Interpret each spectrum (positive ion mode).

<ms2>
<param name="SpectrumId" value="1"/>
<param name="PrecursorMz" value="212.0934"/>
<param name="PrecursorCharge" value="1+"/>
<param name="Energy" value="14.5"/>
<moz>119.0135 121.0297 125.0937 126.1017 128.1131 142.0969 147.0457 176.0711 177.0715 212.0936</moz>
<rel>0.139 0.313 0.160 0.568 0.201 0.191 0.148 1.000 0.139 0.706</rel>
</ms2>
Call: Neutral losses: 2 H2O to 176.0711, C3H9NO2 to 121.0297. Low-mass fragments fit 126.1017 C6H12N3+. Observed at 373 s.

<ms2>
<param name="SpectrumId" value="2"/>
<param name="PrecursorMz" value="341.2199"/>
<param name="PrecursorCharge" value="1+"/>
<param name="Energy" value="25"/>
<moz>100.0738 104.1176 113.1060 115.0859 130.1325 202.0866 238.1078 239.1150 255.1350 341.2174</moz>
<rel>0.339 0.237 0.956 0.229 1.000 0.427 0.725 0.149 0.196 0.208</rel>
<annotation>"C5H10NO+" "" "C6H13N2+" "C5H11N2O+" "" "" "C15H14N2O+•" "C15H15N2O+" "C17H19O2+ (C4H10N2 lost)" "precursor"</annotation>
</ms2>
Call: Ion formula probably C21H29N2O2+. Observed at 369 s.

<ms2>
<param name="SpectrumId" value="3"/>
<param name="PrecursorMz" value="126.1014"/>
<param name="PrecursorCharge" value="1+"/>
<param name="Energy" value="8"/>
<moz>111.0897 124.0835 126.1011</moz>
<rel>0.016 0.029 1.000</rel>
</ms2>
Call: Ion formula probably C6H12N3+. May be an in-source fragment. Observed at 371 s.

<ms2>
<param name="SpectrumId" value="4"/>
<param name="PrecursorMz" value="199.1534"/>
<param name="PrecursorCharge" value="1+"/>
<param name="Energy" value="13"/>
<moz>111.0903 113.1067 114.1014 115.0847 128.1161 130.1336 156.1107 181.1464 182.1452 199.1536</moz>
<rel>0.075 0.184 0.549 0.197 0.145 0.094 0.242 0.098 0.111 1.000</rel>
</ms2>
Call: Low-mass fragments fit 114.1014 C5H12N3+, 113.1067 C6H13N2+, 111.0903 C6H11N2+. Observed at 374 s.

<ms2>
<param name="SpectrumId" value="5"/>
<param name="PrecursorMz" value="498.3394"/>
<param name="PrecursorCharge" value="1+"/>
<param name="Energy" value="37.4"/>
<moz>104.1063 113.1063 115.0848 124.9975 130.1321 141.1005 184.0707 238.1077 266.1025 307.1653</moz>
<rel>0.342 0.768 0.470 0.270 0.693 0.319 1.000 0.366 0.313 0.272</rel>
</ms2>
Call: Low-mass fragments fit 141.1005 C7H13N2O+, 130.1321 C6H16N3+, 113.1063 C6H13N2+, 104.1063 C5H14NO+. Commonly read as 104.1063 (choline), though other structures fit. Observed at 369 s.

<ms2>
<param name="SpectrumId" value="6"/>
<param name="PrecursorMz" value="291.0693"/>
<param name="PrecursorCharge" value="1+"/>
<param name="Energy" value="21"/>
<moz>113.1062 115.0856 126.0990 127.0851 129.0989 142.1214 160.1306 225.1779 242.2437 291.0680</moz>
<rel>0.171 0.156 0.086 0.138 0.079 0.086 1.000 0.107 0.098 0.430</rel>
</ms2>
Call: Low-mass fragments fit 127.0851 C6H11N2O+. Observed at 369 s.

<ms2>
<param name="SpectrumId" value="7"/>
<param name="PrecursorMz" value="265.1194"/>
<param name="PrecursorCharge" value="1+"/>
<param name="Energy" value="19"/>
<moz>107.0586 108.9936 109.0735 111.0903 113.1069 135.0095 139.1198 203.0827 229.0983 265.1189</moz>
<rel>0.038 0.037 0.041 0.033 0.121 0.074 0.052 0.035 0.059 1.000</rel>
<annotation>"C6H7N2+" "C2H5O3S+" "" "C6H11N2+" "C6H13N2+" "C4H7O3S+" "" "C8H15N2O2S+ (C2H6O2 lost)" "C10H17N2O2S+ (2 H2O lost)" "precursor"</annotation>
</ms2>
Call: Ion formula probably C10H21N2O4S+. Another ion of the same compound would help confirm this. Observed at 370 s.

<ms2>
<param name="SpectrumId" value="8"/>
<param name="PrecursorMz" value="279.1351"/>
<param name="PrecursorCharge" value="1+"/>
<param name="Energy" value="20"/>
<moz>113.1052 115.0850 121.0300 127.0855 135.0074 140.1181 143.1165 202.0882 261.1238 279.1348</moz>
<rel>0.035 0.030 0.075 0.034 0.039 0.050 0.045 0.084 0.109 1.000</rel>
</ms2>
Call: Neutral losses: H2O to 261.1238. Low-mass fragments fit 143.1165 C7H15N2O+, 127.0855 C6H11N2O+, 115.0850 C5H11N2O+. Observed at 373 s.

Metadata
Source: Homo sapiens
Acquired on: Agilent 6550 QTOF
Clinical group: unexplained infertility
Method: HILIC positive mode
Material: follicular fluid
Sample: sample source: Follicular fluid; fertility status: UI
Data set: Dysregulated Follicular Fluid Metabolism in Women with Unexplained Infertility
